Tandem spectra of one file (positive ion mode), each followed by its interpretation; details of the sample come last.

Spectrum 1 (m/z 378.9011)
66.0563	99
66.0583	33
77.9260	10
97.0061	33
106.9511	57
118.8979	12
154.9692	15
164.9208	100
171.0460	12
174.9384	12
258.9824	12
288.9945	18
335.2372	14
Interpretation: Likely inorganic or metal-containing ion. RT = 1982 s CE 27.5.

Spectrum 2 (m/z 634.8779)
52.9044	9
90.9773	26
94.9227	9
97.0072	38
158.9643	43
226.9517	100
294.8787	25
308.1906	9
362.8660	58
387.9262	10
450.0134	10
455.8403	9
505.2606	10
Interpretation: Likely inorganic or metal-containing ion. RT = 1985 s CE 27.5.

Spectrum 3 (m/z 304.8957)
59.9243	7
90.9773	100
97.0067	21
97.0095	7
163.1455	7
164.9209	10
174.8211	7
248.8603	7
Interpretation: Likely inorganic or metal-containing ion. This scan alone may not settle the call. RT = 1988 s CE 27.5.

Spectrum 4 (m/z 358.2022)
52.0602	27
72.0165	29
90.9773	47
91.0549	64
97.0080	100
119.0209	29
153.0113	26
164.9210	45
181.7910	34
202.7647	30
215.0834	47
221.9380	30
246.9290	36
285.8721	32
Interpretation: Tentative composition C21H28NO4+. This scan alone may not settle the call. Much of the strong signal is not assigned to this ion. RT = 1986 s CE 27.5.

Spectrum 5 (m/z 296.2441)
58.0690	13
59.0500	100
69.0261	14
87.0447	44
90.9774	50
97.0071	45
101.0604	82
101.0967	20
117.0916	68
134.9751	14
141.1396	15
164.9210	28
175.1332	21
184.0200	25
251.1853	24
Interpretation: Tentative composition C14H34NO5+. This spectrum alone may not be enough to confirm it. The spectrum may be mixed. RT = 1988 s CE 27.5.
Peak formulas, by exact mass: 59.0500 = C3H7O+; 87.0447 = C4H7O2+; 101.0604 = C5H9O2+; 101.0967 = C6H13O+; 117.0916 = C6H13O2+; 251.1853 = C12H27O5+ (loss of C2H7N)
Chance of each structure for C14H30O5 [M+NH4]+: 0.35 1-[2-[2-[2-(2-ethoxyethoxy)ethoxy]ethoxy]ethoxy]butane, CCCCOCCOCCOCCOCCOCC; 0.65 not listed

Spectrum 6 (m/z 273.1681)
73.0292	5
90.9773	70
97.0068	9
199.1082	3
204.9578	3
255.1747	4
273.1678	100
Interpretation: Likely inorganic or metal-containing ion. This scan alone may not settle the call. The spectrum may be mixed. RT = 1990 s CE 27.5.

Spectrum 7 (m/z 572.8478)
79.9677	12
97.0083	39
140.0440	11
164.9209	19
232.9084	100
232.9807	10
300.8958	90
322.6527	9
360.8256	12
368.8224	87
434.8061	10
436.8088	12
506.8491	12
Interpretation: Likely inorganic or metal-containing ion. RT = 1987 s CE 27.5.

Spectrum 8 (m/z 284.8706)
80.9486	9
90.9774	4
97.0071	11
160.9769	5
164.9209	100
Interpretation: Likely inorganic or metal-containing ion. The spectrum may be mixed. RT = 1982 s CE 27.5.

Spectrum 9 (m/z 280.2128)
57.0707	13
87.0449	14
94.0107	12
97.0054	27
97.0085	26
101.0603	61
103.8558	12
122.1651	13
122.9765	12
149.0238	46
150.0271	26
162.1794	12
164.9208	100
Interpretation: Low-mass fragments fit 57.0707 C4H9+. No formula scored well. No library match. The spectrum may be mixed. RT = 1988 s CE 27.5.

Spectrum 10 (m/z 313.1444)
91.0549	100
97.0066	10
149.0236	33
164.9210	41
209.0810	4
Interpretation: Likely Benzyl butyl phthalate, CCCCOC(=O)c1ccccc1C(=O)OCc1ccccc1 or a close isomer (C19H20O4, [M+H]+). Class: Benzene and substituted derivatives. This scan alone may not settle the call. RT = 1987 s CE 27.5.
Peak formulas, by exact mass: 91.0549 = C7H7+; 149.0236 = C8H5O3+; 209.0810 = C11H13O4+
Chance of each structure for C19H20O4 [M+H]+: 0.77 Benzyl butyl phthalate, CCCCOC(=O)c1ccccc1C(=O)OCc1ccccc1; 0.23 not listed

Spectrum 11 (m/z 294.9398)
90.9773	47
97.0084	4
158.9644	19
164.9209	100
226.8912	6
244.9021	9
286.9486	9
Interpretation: Likely inorganic or metal-containing ion. The spectrum may be mixed. RT = 1990 s CE 27.5.

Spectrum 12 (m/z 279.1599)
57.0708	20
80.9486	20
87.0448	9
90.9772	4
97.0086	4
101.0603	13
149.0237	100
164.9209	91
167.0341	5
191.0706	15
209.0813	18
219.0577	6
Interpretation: Tentative composition C16H23O4+. Class: Benzene and substituted derivatives. The spectrum may be mixed. RT = 1986 s CE 27.5.
Peak formulas, by exact mass: 57.0708 = C4H9+; 87.0448 = C4H7O2+; 101.0603 = C5H9O2+; 149.0237 = C8H5O3+; 167.0341 = C8H7O4+; 191.0706 = C11H11O3+ (loss of C5H12O); 209.0813 = C11H13O4+ (loss of C5H10)
Chance of each structure for C16H22O4 [M+H]+: 0.10 Diisobutyl phthalate, CC(C)COC(=O)c1ccccc1C(=O)OCC(C)C; 0.90 not listed

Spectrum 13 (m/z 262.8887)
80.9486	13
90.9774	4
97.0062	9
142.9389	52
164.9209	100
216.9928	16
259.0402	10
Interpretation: Likely inorganic or metal-containing ion. The spectrum may be mixed. RT = 1984 s CE 27.5.

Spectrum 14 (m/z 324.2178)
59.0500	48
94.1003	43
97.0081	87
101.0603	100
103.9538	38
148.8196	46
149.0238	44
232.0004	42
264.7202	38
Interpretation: Tentative composition C18H30NO4+. Much of the strong signal is not assigned to this ion. RT = 1984 s CE 27.5.

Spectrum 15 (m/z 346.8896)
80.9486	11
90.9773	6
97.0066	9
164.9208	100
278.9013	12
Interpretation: Likely inorganic or metal-containing ion. RT = 1985 s CE 27.5.

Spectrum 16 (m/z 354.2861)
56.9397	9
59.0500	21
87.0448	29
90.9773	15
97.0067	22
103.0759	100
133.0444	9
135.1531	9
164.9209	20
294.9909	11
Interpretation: Low-mass fragments fit 103.0759 C5H11O2+, 87.0448 C4H7O2+. No formula scored well. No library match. RT = 1988 s CE 27.5.

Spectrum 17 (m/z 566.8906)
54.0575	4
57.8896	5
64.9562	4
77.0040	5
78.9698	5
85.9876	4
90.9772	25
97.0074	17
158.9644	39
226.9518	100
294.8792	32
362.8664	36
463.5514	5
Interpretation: Likely inorganic or metal-containing ion. RT = 1984 s CE 27.5.

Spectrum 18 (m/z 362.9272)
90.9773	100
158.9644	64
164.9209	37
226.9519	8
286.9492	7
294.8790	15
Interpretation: Likely inorganic or metal-containing ion. RT = 1983 s CE 27.5.

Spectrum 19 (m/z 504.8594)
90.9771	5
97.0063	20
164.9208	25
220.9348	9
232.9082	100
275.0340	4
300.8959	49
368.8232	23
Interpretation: Likely inorganic or metal-containing ion. RT = 1984 s CE 27.5.

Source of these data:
Sample origin: Homo sapiens
Acquired on: Thermo Q Exactive Orbitrap
Extract: hexane phase
Strain: TERT-hWA
Time: day 19
Method: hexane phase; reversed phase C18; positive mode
Material: Adipocyte spheroids
Treatment: adipogenic differentiation cocktail
Project: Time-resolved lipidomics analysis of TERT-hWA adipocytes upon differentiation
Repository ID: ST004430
